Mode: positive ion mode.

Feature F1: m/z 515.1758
85.0276,35.9 C4H5O2+
103.0377,27.5
109.0302,14.1
127.0389,100.0 C6H7O3+
145.0519,35.6
151.1134,12.8 C10H15O+
163.0619,20.8 C6H11O5+
177.0513,31.2
189.0598,16.8
251.1397,13.1
273.0617,18.8 C11H13O8+
291.0722,27.5 C11H15O9+
294.1256,12.4
337.0536,20.5
357.0702,12.8 C11H17O13+ (loss of C12H14)
375.0868,35.2
393.1054,43.6 C15H21O12+ (loss of C8H10O)
513.1014,40.3
Interpretation: Best ion formula, uncertain: C23H31O13+. Retention time: 3.1 min.

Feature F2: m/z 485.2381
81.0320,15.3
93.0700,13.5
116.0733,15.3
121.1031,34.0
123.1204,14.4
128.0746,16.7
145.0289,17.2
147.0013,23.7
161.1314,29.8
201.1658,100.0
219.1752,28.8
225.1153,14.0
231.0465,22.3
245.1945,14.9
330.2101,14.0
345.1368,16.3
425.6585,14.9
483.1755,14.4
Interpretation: Best ion formula, uncertain: C24H37O10+. Some main peaks are unassigned, so the spectrum may be mixed. Retention time: 3.1 min.

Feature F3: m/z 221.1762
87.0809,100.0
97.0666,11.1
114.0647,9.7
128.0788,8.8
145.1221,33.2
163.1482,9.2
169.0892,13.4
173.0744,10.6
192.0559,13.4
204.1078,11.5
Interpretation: Ranked ion formulas (unconfirmed): C11H25O4+ (score 0.22, explains 37%). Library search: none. Retention time: 3.0 min.

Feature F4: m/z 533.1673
119.0468,8.9
121.1013,8.3 C9H13+
167.1089,8.7
175.0385,17.1 C10H7O3+
177.0395,9.6 C6H9O6+
177.0591,11.5
187.1310,7.2
191.1076,6.8 C12H15O2+
207.0665,100.0 C11H11O4+
208.0646,9.2
311.1125,6.6 C15H19O7+
311.1475,12.8
312.1607,7.5
351.1066,11.9 C17H19O8+ (loss of C9H10O4)
369.1184,21.1 C17H21O9+ (loss of C9H8O3)
375.1037,9.0
495.2256,8.1
531.2217,7.3
Interpretation: Best ion formula, uncertain: C26H29O12+. Retention time: 3.3 min.

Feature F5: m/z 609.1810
127.0382,43.2
145.0503,16.7 C6H9O4+
145.1068,20.1
147.0475,16.2
153.0183,23.5 C7H5O4+
163.0628,34.6
165.0941,16.7
175.0390,37.6 C10H7O3+
177.0607,23.1
195.0298,38.9 C9H7O5+
207.0665,86.3 C11H11O4+
219.0173,15.8
269.1728,24.8
301.0713,52.6 C16H13O6+
303.0875,100.0 C16H15O6+
314.1214,17.1
369.1001,16.2 C20H17O7+
563.3073,19.2
Interpretation: Best ion formula, uncertain: C28H33O15+. Likely class: Flavonoids. Retention time: 3.4 min.

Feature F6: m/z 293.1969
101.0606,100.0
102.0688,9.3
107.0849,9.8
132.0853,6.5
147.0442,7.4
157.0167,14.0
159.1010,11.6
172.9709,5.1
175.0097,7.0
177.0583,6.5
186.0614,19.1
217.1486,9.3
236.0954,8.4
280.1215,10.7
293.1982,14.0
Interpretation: Ranked ion formulas (unconfirmed): C14H29O6+ (score 0.32, explains 38%). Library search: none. Retention time: 3.5 min.

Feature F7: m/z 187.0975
81.0689,18.3
99.0462,28.6
109.0626,39.8
121.0191,13.6
125.0977,15.3 C8H13O+ (loss of CH2O3)
127.0770,77.6 C7H11O2+ (loss of C2H4O2)
128.0825,12.4
137.0590,10.9
141.0914,100.0 C8H13O2+ (loss of CH2O2)
142.0951,13.3
145.0292,10.9
155.0703,60.8 C8H11O3+ (loss of CH4O)
167.0613,13.0
169.0865,79.6 C9H13O3+ (loss of H2O)
173.0815,19.5 C8H13O4+ (loss of CH2)
174.0919,10.3
178.1354,12.7
187.0958,85.3 precursor
Interpretation: C9H15O4+; most likely C9H14O4 as [M+H]+. No structure assigned. Retention time: 2.5 min.

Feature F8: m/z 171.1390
83.0858,4.2 C6H11+ (loss of C4H8O2)
88.0131,4.9
92.0533,4.4
95.0865,12.3 C7H11+ (loss of C3H8O2)
107.0871,4.9 C8H11+ (loss of C2H8O2)
109.1025,34.7 C8H13+ (loss of C2H6O2)
110.1058,3.9
111.1160,9.9
126.1376,4.0
131.0441,4.4
135.1231,3.4
140.0364,6.2
142.9606,4.2
153.1291,100.0 C10H17O+ (loss of H2O)
155.1372,4.2
157.0829,3.2
Interpretation: C10H19O2+; most likely C10H18O2 as [M+H]+. No structure assigned. This scan alone may not settle the call. Retention time: 3.3 min.
Possible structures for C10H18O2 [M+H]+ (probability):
4-methyl-6-(2-methylpropyl)oxan-2-one, CC(C)CC1CC(C)CC(=O)O1, p=6%
delta-Decalactone, CCCCCC1CCCC(=O)O1, p=6%
6-butyl-4-methyloxan-2-one, CCCCC1CC(C)CC(=O)O1, p=3%
other, p=85%

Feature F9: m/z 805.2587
85.0290,9.0 C4H5O2+
149.0578,6.5
153.0183,31.7 C7H5O4+
153.0548,17.7 C8H9O3+
177.0534,12.7
179.0340,10.7 C9H7O4+
195.0662,23.9 C10H11O4+
196.0691,6.7
207.0684,7.0
219.0292,5.8 C11H7O5+
245.0465,6.7 C13H9O5+
495.1350,7.1 C19H27O15+
497.1472,100.0 C26H25O10+
498.1515,21.0
521.1505,9.0 C21H29O15+
539.1575,6.9 C28H27O11+
625.1948,7.1 C32H33O13+ (loss of C6H12O6)
626.1996,5.4
Interpretation: Best ion formula, uncertain: C38H45O19+. Retention time: 3.5 min.

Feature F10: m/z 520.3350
89.0592,23.7 C4H9O2+
90.0630,6.3
109.0641,5.5 C7H9O+
127.0412,6.9
133.0842,43.4
147.0519,7.3
175.1124,5.7 C12H15O+
186.0803,5.9
316.9930,6.5
326.1321,6.7
346.1437,6.1
353.2244,5.7
433.1422,6.1
503.2341,7.3
503.3075,100.0 C22H47O12+ (loss of NH3)
504.3056,28.8 C21H46NO12+ (loss of CH4)
518.2329,6.1
520.3371,87.2 precursor
Interpretation: Best ion formula, uncertain: C22H50NO12+. Retention time: 2.3 min.

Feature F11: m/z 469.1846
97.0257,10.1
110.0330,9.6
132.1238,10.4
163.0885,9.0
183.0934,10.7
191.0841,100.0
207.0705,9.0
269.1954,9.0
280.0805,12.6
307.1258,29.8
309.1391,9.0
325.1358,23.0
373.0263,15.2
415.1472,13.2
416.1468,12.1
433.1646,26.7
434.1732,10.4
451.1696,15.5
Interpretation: Mass differences fit 2 H2O to 433.1646. No formula scored well. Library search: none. Retention time: 2.4 min.

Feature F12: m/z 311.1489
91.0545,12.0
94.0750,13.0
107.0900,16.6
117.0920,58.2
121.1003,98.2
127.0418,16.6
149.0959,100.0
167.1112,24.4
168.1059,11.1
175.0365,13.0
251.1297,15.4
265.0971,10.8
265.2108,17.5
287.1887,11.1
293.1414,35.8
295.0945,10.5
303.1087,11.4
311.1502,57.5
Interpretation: C16H23O6+; most likely C16H22O6 as [M+H]+. No structure assigned. Retention time: 3.1 min.

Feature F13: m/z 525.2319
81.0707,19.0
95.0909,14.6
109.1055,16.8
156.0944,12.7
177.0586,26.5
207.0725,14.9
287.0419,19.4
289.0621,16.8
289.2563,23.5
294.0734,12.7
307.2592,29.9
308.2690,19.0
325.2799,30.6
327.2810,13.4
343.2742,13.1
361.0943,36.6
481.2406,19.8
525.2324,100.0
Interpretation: Mass differences fit CO2 to 481.2406. No formula scored well. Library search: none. Retention time: 3.4 min.

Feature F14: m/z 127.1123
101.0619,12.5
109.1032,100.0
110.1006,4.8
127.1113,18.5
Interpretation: Best ion formula, uncertain: C8H15O+. This scan alone may not settle the call. Retention time: 2.3 min.

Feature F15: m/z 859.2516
109.0280,20.6 C6H5O2+
145.0992,12.5
207.0676,17.3
233.0503,13.2 C5H13O10+
245.0322,12.1
250.0629,13.6 C16H10O3+•
317.0689,11.4 C16H13O7+
325.1012,11.0
349.2204,11.4
355.1146,11.8 C27H15O+
361.0549,13.2 C17H13O9+
362.0557,10.7
369.0235,11.8
391.1008,100.0 C26H15O4+
413.1938,11.8 C31H25O+
431.1897,13.2 C27H27O5+
487.1879,11.4
855.3553,13.6
Interpretation: Best ion formula, uncertain: C37H47O23+. Retention time: 3.3 min.

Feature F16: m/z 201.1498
91.0579,14.4
107.0865,100.0 C8H11+ (loss of C3H10O3)
111.0410,7.4
115.0054,16.7
135.9453,9.8
142.0956,7.9
147.1181,10.2 C11H15+ (loss of 3 H2O)
153.1252,10.2
153.9585,13.0
165.1256,9.3
166.1355,10.2
177.9565,11.6
183.1405,24.6
184.1473,9.3
201.1479,5.6 precursor
Interpretation: Best ion formula, uncertain: C11H21O3+. Retention time: 2.3 min.

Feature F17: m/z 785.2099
127.0385,4.7 C6H7O3+
145.0491,8.0 C6H9O4+
177.0528,3.0
303.0480,3.3
307.1046,3.1
317.0655,100.0 C16H13O7+
318.0704,12.1
319.0647,3.8
359.0801,3.3
623.1562,14.7
624.1896,3.7
782.4250,4.7
783.3511,4.3
Interpretation: C34H41O21+; most likely C34H40O21 as [M+H]+. No structure assigned. This scan alone may not settle the call. Retention time: 2.5 min.

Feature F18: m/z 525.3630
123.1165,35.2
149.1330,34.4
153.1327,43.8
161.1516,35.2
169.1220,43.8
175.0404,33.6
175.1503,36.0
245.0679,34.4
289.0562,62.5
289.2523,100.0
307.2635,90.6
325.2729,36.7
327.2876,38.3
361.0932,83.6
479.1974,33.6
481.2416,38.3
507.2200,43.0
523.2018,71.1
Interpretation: No formula scored well. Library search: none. Retention time: 3.4 min.

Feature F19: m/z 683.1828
145.0521,4.7
167.0730,5.0
197.0040,4.8
199.0619,4.5 C9H11O5+
213.0582,8.9
220.0376,5.0
247.1672,4.5
250.1009,5.9
319.0496,18.4
321.0569,8.3
344.0547,8.9
347.0423,20.9 C16H11O9+
362.0652,15.7 C17H14O9+•
374.9810,5.0
377.0874,100.0 C18H17O9+
378.0934,28.9
379.0916,6.3
448.2411,5.9
Interpretation: C30H35O18+; most likely C30H34O18 as [M+H]+. No structure assigned. Retention time: 3.0 min.

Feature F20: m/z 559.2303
145.0274,7.8
148.0741,11.5
160.0759,41.0 C10H10NO+
173.0584,8.0
175.0148,7.8
175.0457,12.6
177.0551,50.3 C10H9O3+
191.1205,9.1
192.1076,8.9
202.1202,7.8
207.0657,89.9 C11H11O4+
208.0640,11.8 C13H8N2O+•
209.1064,7.6
211.0793,9.7
367.1300,7.4 C20H19N2O5+ (loss of C8H16O5)
556.1948,7.4
557.2248,7.6
559.2282,100.0 precursor
Interpretation: C28H35N2O10+; most likely C28H34N2O10 as [M+H]+. No structure assigned. This scan alone may not settle the call. Retention time: 2.4 min.
Possible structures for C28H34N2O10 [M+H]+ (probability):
CNCCc1c[nH]c2ccc(OC3OC(COC(=O)C=Cc4cc(OC)c(O)c(OC)c4)C(O)C(O)C3O)cc12 (in silico), p=12%
other, p=88%

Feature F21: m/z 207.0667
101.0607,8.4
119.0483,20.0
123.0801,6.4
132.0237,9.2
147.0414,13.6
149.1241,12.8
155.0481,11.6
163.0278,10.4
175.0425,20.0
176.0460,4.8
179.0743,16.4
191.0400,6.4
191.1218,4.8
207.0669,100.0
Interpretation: The ion is C11H11O4+. Retention time: 2.8 min.

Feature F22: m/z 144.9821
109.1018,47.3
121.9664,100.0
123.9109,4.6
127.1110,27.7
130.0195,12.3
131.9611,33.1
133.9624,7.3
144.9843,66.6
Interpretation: Likely inorganic or metal-containing ion. Retention time: 2.5 min.

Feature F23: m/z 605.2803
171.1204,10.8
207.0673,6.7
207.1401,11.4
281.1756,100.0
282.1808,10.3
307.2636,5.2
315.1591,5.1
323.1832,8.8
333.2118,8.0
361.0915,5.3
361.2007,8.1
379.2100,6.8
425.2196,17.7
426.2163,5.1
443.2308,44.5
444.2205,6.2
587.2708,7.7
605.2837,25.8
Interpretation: Mass differences fit C6H10O5 to 443.2308, C6H12O6 to 425.2196, C12H20O10 to 281.1756. No formula scored well. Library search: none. Retention time: 3.4 min.

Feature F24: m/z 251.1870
77.0550,4.1
99.0791,4.3
117.0917,100.0 C6H13O2+ (loss of C6H14O3)
129.0159,5.3
135.1022,4.9 C6H15O3+ (loss of C6H12O2)
158.0685,3.1
158.1083,4.0
163.1297,5.1
164.0674,3.1
175.1093,3.6
175.1317,19.1
181.0440,3.1
186.9327,4.1
231.1615,3.6
248.0934,5.4
251.1851,71.6 precursor
Interpretation: C12H27O5+; most likely C12H26O5 as [M+H]+. No structure assigned. This scan alone may not settle the call. Retention time: 2.3 min.
Possible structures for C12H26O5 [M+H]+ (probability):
2,2'-(Oxydimethanediyl)bis(2-ethylpropane-1,3-diol), CCC(CO)(CO)COCC(CC)(CO)CO, p=31%
other, p=69%

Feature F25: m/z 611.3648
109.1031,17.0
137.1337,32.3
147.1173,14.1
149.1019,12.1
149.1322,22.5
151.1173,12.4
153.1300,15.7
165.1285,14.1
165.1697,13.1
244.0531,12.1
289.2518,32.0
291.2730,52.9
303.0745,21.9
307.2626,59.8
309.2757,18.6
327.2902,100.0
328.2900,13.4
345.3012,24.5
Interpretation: No formula scored well. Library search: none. Retention time: 3.4 min.

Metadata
Species: Citrus sinensis
MS platform: maXis 4G
Strain: Valencia orange
Material: leaf
Extract: ethanol
Data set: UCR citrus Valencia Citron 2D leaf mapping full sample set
